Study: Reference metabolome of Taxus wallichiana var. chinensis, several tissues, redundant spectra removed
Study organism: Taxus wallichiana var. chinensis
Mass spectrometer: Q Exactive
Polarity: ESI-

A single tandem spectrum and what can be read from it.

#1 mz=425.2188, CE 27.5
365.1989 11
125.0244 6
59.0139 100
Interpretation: Ion formula probably C22H33O8-.
Peak formulas, by exact mass: 125.0244 C6H5O3-; 59.0139 C2H3O2-
